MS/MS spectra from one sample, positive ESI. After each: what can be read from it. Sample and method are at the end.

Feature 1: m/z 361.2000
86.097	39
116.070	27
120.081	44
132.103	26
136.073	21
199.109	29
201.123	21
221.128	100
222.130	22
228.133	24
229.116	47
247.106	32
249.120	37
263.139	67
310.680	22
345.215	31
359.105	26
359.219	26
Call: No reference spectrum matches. No confident formula. Low-mass fragments fit 120.081 C8H10N+, 116.070 C5H10NO2+, 86.097 C5H12N+. Commonly read as 120.081 (phenylalanine immonium), 86.097 (leucine or isoleucine immonium), though other structures fit. RT = 2.2 min

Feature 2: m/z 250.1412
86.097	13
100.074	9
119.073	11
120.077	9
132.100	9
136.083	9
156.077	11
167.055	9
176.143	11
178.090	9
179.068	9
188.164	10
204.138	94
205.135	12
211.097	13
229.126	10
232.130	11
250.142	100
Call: Tentative composition C12H21NNaO3+. This ion alone may not settle the call. RT = 2.2 min

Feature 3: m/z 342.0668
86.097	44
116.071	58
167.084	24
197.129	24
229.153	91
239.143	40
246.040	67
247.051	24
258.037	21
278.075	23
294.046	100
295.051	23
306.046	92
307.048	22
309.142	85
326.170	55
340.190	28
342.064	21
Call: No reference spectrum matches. No confident formula. Mass differences fit 2 H2O to 306.046. Low-mass fragments fit 116.071 C5H10NO2+, 86.097 C5H12N+. Commonly read as 86.097 (leucine or isoleucine immonium), though other structures fit. RT = 2.2 min

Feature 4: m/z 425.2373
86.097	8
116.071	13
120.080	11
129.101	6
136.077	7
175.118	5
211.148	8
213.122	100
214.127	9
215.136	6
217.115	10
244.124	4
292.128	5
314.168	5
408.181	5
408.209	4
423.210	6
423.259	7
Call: Tentative composition C20H33N4O6+. A better scan would help confirm this. Estimated probability 0.70. RT = 2.3 min.
Fragment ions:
  m/z 86.097 C5H12N+
  m/z 116.071 C5H10NO2+
  m/z 120.080 C8H10N+
  m/z 129.101 C6H13N2O+
  m/z 136.077 C8H10NO+
  m/z 175.118 C6H15N4O2+
  m/z 211.148 C16H19+
  m/z 213.122 C10H17N2O3+
  m/z 215.136 C10H19N2O3+
  m/z 217.115 C9H17N2O4+
  m/z 292.128 C14H18N3O4+
  m/z 314.168 C14H24N3O5+
  m/z 408.209 C20H30N3O6+ (loss of NH3)

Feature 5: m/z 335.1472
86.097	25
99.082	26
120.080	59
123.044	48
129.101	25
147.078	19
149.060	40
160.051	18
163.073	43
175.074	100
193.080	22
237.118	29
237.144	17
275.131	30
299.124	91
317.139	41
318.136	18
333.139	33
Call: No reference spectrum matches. No confident formula. Mass differences fit 2 H2O to 299.124. Low-mass fragments fit 86.097 C5H12N+. Commonly read as 86.097 (leucine or isoleucine immonium), though other structures fit. RT = 2.3 min

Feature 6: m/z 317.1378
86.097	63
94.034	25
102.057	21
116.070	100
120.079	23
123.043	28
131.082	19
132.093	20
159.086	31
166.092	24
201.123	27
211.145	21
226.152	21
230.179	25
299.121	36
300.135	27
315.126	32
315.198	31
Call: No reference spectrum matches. No confident formula. Low-mass fragments fit 116.070 C5H10NO2+, 86.097 C5H12N+. Commonly read as 86.097 (leucine or isoleucine immonium), though other structures fit. RT = 2.3 min

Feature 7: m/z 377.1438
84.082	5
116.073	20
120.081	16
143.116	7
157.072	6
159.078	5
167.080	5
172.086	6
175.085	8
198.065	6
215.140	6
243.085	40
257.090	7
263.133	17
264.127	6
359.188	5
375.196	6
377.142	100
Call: Tentatively Riboflavin, Cc1cc2nc3c(=O)[nH]c(=O)nc-3n(CC(O)C(O)C(O)CO)c2cc1C (C17H20N4O6, [M+H]+). Estimated probability 0.58. RT = 2.3 min.
Fragment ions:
  m/z 84.082 C5H10N+
  m/z 120.081 C8H10N+
  m/z 143.116 C7H15N2O+
  m/z 167.080 C8H11N2O2+
  m/z 172.086 C10H10N3+
  m/z 175.085 C10H11N2O+
  m/z 198.065 C11H8N3O+
  m/z 377.142 C17H21N4O6+ (precursor)
Ranked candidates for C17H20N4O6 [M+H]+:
  Riboflavin, Cc1cc2nc3c(=O)[nH]c(=O)nc-3n(CC(O)C(O)C(O)CO)c2cc1C: 0.58
  Cc1ccc2c(nc3c(=O)[nH]c(=O)nc-3n2CC(O)C(O)C(O)CO)c1C: 0.07
  other: 0.35

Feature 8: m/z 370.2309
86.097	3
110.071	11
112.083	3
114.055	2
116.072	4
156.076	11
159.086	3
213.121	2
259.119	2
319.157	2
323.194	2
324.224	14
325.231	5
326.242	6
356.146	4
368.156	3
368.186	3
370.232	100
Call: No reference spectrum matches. Formula candidates: C18H32N3O5+ 0.11. Mass differences fit CO2 to 326.242, CH2O2 to 324.224. Low-mass fragments fit 116.072 C5H10NO2+, 114.055 C5H8NO2+, 86.097 C5H12N+. Commonly read as 86.097 (leucine or isoleucine immonium), though other structures fit. RT = 2.3 min

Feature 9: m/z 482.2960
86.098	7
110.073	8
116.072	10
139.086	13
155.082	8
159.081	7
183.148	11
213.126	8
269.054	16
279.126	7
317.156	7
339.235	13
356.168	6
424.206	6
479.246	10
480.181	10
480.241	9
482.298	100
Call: Likely formula C23H39N5O6 ([M+H]+, ion C23H40N5O6+). Class: Polypeptides. A better scan would help confirm this. Estimated probability 0.89. RT = 2.4 min.
Fragment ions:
  m/z 86.098 C5H12N+
  m/z 139.086 C7H11N2O+
  m/z 155.082 C7H11N2O2+
  m/z 159.081 C11H11O+
  m/z 183.148 C10H19N2O+
  m/z 213.126 C15H17O+
  m/z 279.126 C9H19N4O6+
  m/z 482.298 C23H40N5O6+ (precursor)

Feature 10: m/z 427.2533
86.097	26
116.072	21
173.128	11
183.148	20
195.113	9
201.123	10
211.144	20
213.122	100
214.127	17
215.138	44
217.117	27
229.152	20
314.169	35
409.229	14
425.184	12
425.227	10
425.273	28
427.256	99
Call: Tentative composition C20H35N4O6+. The call may need more than this one scan. Estimated probability 0.61. RT = 2.4 min.
Fragment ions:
  m/z 86.097 C5H12N+
  m/z 173.128 C8H17N2O2+
  m/z 183.148 C10H19N2O+
  m/z 195.113 C10H15N2O2+
  m/z 201.123 C9H17N2O3+
  m/z 211.144 C11H19N2O2+
  m/z 213.122 C10H17N2O3+
  m/z 215.138 C10H19N2O3+
  m/z 217.117 C9H17N2O4+
  m/z 229.152 C11H21N2O3+
  m/z 314.169 C14H24N3O5+
  m/z 427.256 C20H35N4O6+ (precursor)

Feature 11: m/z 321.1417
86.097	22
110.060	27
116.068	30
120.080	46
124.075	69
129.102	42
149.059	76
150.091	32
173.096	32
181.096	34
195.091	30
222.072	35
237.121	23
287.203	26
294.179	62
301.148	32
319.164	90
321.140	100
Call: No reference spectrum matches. No confident formula. Low-mass fragments fit 86.097 C5H12N+. Commonly read as 86.097 (leucine or isoleucine immonium), though other structures fit. RT = 2.4 min

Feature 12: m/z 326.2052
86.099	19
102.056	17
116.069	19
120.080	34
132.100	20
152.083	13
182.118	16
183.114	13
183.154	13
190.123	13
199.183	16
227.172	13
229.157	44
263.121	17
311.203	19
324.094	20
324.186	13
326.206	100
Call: Likely formula C16H27N3O4 ([M+H]+, ion C16H28N3O4+). A better scan would help confirm this. Estimated probability 0.89. RT = 2.5 min.
Fragment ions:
  m/z 102.056 C4H8NO2+
  m/z 116.069 C5H10NO2+
  m/z 120.080 C8H10N+
  m/z 132.100 C6H14NO2+
  m/z 182.118 C10H16NO2+
  m/z 183.114 C9H15N2O2+
  m/z 190.123 C12H16NO+
  m/z 227.172 C12H23N2O2+ (loss of C4H5NO2)
  m/z 326.206 C16H28N3O4+ (precursor)
Ranked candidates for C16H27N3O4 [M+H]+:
  Pro-Pro-Ile, CCC(C)C(NC(=O)C1CCCN1C(=O)C1CCCN1)C(=O)O: 0.13
  Pro-Pro-Leu, CC(C)CC(NC(=O)C1CCCN1C(=O)C1CCCN1)C(=O)O: 0.03
  other: 0.84

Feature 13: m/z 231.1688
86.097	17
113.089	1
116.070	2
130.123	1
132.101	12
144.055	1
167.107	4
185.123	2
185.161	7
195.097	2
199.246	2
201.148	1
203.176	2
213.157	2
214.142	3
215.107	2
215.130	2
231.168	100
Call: Tentative composition C11H23N2O3+. Class: Carboxylic acids and derivatives. Estimated probability 0.59. RT = 2.5 min.
Fragment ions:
  m/z 86.097 C5H12N+
  m/z 116.070 C5H10NO2+
  m/z 130.123 C7H16NO+
  m/z 132.101 C6H14NO2+ (loss of C5H9NO)
  m/z 167.107 C10H15O2+ (loss of CH8N2O)
  m/z 203.176 C10H23N2O2+ (loss of CO)
  m/z 213.157 C11H21N2O2+ (loss of H2O)
  m/z 214.142 C11H20NO3+ (loss of NH3)
  m/z 231.168 C11H23N2O3+ (precursor)
Ranked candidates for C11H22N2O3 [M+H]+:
  2-(5-aminopentanoylamino)-4-methylpentanoic acid, CC(C)CC(NC(=O)CCCCN)C(=O)O: 0.06
  Valylleucine, CC(C)CC(NC(=O)C(N)C(C)C)C(=O)O: 0.04
  other: 0.90

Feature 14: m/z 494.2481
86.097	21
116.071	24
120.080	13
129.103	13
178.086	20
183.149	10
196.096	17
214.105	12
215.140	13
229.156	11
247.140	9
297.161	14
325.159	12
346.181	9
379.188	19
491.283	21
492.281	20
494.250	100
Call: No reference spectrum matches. No confident formula. Low-mass fragments fit 116.071 C5H10NO2+, 86.097 C5H12N+. Commonly read as 86.097 (leucine or isoleucine immonium), though other structures fit. RT = 2.5 min

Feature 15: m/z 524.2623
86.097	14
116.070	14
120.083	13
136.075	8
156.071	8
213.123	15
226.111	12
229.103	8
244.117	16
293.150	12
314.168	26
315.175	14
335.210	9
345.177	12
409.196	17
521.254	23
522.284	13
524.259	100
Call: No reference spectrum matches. No confident formula. Low-mass fragments fit 116.070 C5H10NO2+, 86.097 C5H12N+. Commonly read as 86.097 (leucine or isoleucine immonium), though other structures fit. RT = 2.5 min

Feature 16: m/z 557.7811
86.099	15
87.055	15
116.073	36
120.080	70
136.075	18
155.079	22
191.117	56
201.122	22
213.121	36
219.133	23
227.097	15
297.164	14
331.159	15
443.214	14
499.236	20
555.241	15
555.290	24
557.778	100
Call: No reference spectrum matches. No confident formula. Low-mass fragments fit 87.055 C3H7N2O+. RT = 2.5 min

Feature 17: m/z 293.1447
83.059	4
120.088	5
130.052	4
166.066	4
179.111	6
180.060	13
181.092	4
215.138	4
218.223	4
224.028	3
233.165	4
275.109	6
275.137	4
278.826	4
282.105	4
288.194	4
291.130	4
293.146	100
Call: Tentative composition C13H22N2NaO4+. This ion alone may not settle the call. RT = 2.5 min

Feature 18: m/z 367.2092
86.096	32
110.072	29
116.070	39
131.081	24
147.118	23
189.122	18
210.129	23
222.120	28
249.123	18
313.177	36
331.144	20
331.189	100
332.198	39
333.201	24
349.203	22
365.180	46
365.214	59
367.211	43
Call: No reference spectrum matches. No confident formula. Mass differences fit 2 H2O to 331.189, 3 H2O to 313.177. Low-mass fragments fit 116.070 C5H10NO2+, 86.096 C5H12N+. Commonly read as 86.096 (leucine or isoleucine immonium), though other structures fit. RT = 2.6 min

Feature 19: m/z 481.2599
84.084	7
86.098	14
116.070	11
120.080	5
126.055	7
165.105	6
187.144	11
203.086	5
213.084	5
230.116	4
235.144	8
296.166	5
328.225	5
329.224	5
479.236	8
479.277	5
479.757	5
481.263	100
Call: Tentative composition C21H38N4NaO7+. This ion alone may not settle the call. Estimated probability 0.50. RT = 2.6 min.
Fragment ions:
  m/z 116.070 C5H10NO2+
  m/z 120.080 C8H10N+
  m/z 126.055 C6H8NO2+
  m/z 203.086 C16H11+
  m/z 296.166 C19H22NO2+
  m/z 329.224 C20H29N2O2+
  m/z 481.263 C21H38N4NaO7+ (precursor)

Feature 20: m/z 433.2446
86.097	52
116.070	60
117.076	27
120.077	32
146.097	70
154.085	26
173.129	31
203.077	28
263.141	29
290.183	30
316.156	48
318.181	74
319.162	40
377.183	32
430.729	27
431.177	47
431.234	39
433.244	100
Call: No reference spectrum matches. No confident formula. Mass differences fit C4H8 to 377.183. Low-mass fragments fit 116.070 C5H10NO2+, 86.097 C5H12N+. Commonly read as 86.097 (leucine or isoleucine immonium), though other structures fit. RT = 2.6 min

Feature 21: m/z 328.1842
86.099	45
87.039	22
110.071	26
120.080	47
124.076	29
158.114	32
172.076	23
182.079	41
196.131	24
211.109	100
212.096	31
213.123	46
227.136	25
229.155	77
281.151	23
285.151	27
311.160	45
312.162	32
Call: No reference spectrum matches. Formula candidates: C15H26N3O5+ 0.17. RT = 2.6 min

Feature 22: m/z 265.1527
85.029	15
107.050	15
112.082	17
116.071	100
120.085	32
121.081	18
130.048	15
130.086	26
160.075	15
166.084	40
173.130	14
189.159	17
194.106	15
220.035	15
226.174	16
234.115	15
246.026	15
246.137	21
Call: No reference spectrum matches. No confident formula. Low-mass fragments fit 116.071 C5H10NO2+, 85.029 C4H5O2+. RT = 2.6 min

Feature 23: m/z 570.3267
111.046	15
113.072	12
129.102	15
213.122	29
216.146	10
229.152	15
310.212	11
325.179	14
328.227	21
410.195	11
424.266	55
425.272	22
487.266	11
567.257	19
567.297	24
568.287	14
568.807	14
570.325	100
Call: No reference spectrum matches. No confident formula. Mass differences fit C6H10O4 to 424.266. Low-mass fragments fit 113.072 C5H9N2O+. RT = 2.7 min

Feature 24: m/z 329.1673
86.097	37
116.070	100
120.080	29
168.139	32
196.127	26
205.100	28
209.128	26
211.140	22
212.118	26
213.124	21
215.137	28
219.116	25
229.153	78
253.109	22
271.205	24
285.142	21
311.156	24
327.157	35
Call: Tentative composition C15H25N2O6+. A better scan would help confirm this. Estimated probability 0.73. RT = 2.7 min.
Fragment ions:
  m/z 86.097 C5H12N+
  m/z 116.070 C5H10NO2+
  m/z 120.080 C8H10N+
  m/z 168.139 C10H18NO+
  m/z 209.128 C11H17N2O2+
  m/z 213.124 C10H17N2O3+
  m/z 215.137 C10H19N2O3+
  m/z 229.153 C11H21N2O3+
  m/z 285.142 C13H21N2O5+ (loss of C2H4O)
  m/z 311.156 C15H23N2O5+ (loss of H2O)

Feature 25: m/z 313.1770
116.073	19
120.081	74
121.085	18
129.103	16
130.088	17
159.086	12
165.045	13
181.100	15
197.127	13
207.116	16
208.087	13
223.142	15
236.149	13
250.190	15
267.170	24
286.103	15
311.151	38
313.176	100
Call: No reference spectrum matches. No confident formula. Mass differences fit CH2O2 to 267.170. Low-mass fragments fit 120.081 C8H10N+. Commonly read as 120.081 (phenylalanine immonium), though other structures fit. RT = 2.7 min

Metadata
Source: Mus musculus
Acquired on: maXis
Study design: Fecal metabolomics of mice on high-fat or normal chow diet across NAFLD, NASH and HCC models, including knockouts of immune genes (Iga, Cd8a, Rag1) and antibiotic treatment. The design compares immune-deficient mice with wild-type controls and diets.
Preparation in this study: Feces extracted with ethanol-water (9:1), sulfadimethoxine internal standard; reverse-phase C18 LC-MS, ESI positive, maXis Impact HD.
This injection: antibiotics: none; genotype: Iga knockout; treatment: high-fat diet; material: feces; extract: ethanol-water (9:1); health: FVB, NASH driven HCC, no IgA; strain: FVB; method: reverse phase C18, ESI positive, maXis Impact HD; time: 5 months
Project: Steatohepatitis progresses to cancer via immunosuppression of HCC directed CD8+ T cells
